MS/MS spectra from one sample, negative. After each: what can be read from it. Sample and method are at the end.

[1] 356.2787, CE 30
strong, over 30% at m/z 312.2534 [C18H34NO3- (loss of C2H4O)]; 74.0245 [C2H4NO2-]; 294.2427 [C18H32NO2- (loss of C2H6O2)]; 356.2789 [C20H38NO4- (precursor)].
medium, 5 to 30% at m/z 268.2635 [C17H34NO- (loss of C3H4O3)]; 313.2561; 295.2463; 309.3149.
weak, up to 5% at m/z 118.0504 [C4H8NO3-]; 294.2788 [C19H36NO- (loss of CH2O3)]; 269.2663.
Annotation: [M-H]- of C20H39NO4; probably Thr-C16:0, CCCCCCCCCCCCCCCC(=O)NC(C(=O)O)C(C)O or a near isomer. Likely class: Carboxylic acids and derivatives. Estimated probability 0.82. RT 334 s.
Chance of each structure for C20H39NO4 [M-H]-: Thr-C16:0, CCCCCCCCCCCCCCCC(=O)NC(C(=O)O)C(C)O (82%) | something else (18%)

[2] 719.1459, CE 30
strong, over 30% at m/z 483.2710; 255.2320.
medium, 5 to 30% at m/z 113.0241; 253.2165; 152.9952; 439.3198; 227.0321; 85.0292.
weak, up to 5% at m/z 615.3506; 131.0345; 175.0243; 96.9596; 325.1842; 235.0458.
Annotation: Low-mass fragments fit 113.0241 C5H5O3-, 85.0292 C4H5O2-. RT 328 s.

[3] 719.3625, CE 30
strong, over 30% at m/z 483.2707; 255.2319 [C16H31O2-]; 113.0240 [C5H5O3-]; 719.3602 [C38H55O13- (precursor)].
medium, 5 to 30% at m/z 175.0241 [C6H7O6-]; 152.9953; 253.2163 [C16H29O2-]; 85.0292 [C4H5O2-]; 96.9597; 484.2745; 227.0318; 256.2354; 235.0450 [C8H11O8-]; 95.0135 [C5H3O2-].
weak, up to 5% at m/z 79.9309.
Annotation: C38H55O13-; most likely C38H56O13 as [M-H]-. No structure assigned. Estimated probability 0.91. The spectrum may be mixed. RT 336 s.
Chance of each structure for C38H56O13 [M-H]-: CC(=O)OC1C(O)C(OC2C(O)CC3(C)C(CCC4(C)C3CC=C3C5CC(C)(C)CCC5(C(=O)O)CCC34C)C2(C)C(=O)O)OC(C(=O)O)C1O (in silico) (7%) | CC(=O)OC1C(C(=O)O)OC(OC2C(O)CC3(C)C(CCC4(C)C3CC=C3C5CC(C)(C)CCC5(C(=O)O)CCC34C)C2(C)C(=O)O)C(O)C1O (in silico) (7%) | something else (86%)

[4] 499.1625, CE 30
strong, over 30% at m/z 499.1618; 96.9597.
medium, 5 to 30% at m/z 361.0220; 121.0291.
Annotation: Ranked ion formulas (unconfirmed): C23H31O10S- (85% of fragment height). Top candidate: [M-H]- of C23H32O10S. Under C23H31O10S-: fragments: 361.0220 C13H13O10S-, 121.0291 C7H5O2-, 96.9597 HO4S-. RT 331 s.

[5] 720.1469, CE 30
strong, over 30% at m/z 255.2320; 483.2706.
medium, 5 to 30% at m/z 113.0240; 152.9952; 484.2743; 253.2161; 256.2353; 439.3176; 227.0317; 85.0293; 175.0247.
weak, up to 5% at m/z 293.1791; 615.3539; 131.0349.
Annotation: Low-mass fragments fit 113.0240 C5H5O3-, 85.0293 C4H5O2-. RT 328 s.

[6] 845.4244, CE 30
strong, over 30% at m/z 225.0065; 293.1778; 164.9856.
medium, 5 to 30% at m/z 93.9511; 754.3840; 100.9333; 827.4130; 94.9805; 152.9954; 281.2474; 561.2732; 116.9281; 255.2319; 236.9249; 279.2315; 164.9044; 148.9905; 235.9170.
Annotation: Unknown. The spectrum may be mixed. RT 334 s.

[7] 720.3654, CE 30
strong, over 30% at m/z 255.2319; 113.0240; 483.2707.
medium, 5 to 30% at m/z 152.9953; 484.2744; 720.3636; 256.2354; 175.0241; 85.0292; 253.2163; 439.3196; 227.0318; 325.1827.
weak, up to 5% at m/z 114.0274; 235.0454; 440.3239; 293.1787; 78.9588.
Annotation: Low-mass fragments fit 113.0240 C5H5O3-, 85.0292 C4H5O2-. The spectrum may be mixed. RT 331 s.

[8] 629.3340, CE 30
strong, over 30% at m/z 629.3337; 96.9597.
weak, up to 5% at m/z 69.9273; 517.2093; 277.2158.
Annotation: Ranked ion formulas (unconfirmed): C32H53O10S- (66% of fragment height). RT 337 s.

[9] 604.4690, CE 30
strong, over 30% at m/z 568.4922 [C34H66NO5- (loss of HCl)].
medium, 5 to 30% at m/z 569.4957; 604.4645 [C34H67ClNO5- (precursor)]; 271.2265 [C16H31O3-]; 314.2692 [C18H36NO3-]; 225.2215 [C15H29O-]; 96.9597; 326.2684 [C19H36NO3-]; 253.2164 [C16H29O2-].
weak, up to 5% at m/z 255.2320 [C16H31O2-]; 265.2162; 270.2417.
Annotation: Tentatively the lipid Cer 34:1;O4 (C34H67NO5, [M+Cl]-). Estimated probability 0.69. RT 333 s.

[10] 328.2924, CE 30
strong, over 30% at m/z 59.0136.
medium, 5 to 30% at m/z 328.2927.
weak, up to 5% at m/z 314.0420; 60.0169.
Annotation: C20H39O3-; most likely C20H40O3 as [M-H]-. No structure assigned. What was isolated is the M+1 isotope of that ion. Estimated probability 0.92. RT 327 s.

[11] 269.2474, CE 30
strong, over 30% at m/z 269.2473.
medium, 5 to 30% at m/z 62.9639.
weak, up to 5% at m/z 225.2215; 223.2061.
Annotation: Ion formula C17H33O2-; adduct and structure open. RT 329 s.

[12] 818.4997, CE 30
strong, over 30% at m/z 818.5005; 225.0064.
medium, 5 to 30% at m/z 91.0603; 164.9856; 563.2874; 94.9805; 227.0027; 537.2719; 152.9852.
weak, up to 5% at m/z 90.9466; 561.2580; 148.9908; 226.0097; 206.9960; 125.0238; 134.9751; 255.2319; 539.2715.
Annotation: Low-mass fragments fit 125.0238 C6H5O3-. RT 334 s.

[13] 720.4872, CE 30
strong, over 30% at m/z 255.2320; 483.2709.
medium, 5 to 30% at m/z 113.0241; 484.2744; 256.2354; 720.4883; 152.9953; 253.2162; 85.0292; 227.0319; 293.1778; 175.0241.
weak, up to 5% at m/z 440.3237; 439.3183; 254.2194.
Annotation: Ion formula probably C38H72O10P-. The spectrum may be mixed. RT 329 s.

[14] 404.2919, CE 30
strong, over 30% at m/z 368.3154 [C22H42NO3- (loss of HCl)]; 130.0868 [C6H12NO2-].
medium, 5 to 30% at m/z 369.3187; 404.2873 [C22H43ClNO3- (precursor)].
weak, up to 5% at m/z 324.3261 [C21H42NO- (loss of CHClO2)].
Annotation: [M+Cl]- of C22H43NO3; a weak lead is Leu-C16:0, CCCCCCCCCCCCCCCC(=O)NC(CC(C)C)C(=O)O or something close to it. Estimated probability 0.67. RT 330 s.
Chance of each structure for C22H43NO3 [M+Cl]-: Leu-C16:0, CCCCCCCCCCCCCCCC(=O)NC(CC(C)C)C(=O)O (25%) | N-Palmitoyl isoleucine, CCCCCCCCCCCCCCCC(=O)NC(C(=O)O)C(C)CC (9%) | 6-(hexadecanoylamino)hexanoic acid, CCCCCCCCCCCCCCCC(=O)NCCCCCC(=O)O (9%) | 2-(hexadecanoylamino)hexanoic acid, CCCCCCCCCCCCCCCC(=O)NC(CCCC)C(=O)O (5%) | something else (52%)

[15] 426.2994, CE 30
strong, over 30% at m/z 426.3004 [C27H40NO3- (precursor)]; 164.0710 [C9H10NO2-].
medium, 5 to 30% at m/z 91.0550 [C7H7-]; 147.0446 [C9H7O2-]; 278.2480 [C18H32NO-].
weak, up to 5% at m/z 165.0743; 290.2473 [C19H32NO-]; 382.3107 [C26H40NO- (loss of CO2)]; 58.0296 [C2H4NO-]; 113.0242.
Annotation: Tentatively the lipid FA 18:2 amide of phenylalanine (C27H41NO3, [M-H]-). Estimated probability 0.59. RT 329 s.

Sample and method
Species: Medicago sativa (alfalfa silage)
Mass spectrometer: Thermo Orbitrap Exploris 120
Study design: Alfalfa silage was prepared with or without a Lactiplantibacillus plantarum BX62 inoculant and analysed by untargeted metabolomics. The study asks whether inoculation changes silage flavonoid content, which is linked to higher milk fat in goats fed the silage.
Sample: method: negative mode; treatment: no inoculation (water spray control); material: alfalfa silage; chromatography: Reversed phase; Phenomenex Kinetex HILIC (50 x 2.1 mm, 2.6 μm); sample source: CK Silage
Dataset: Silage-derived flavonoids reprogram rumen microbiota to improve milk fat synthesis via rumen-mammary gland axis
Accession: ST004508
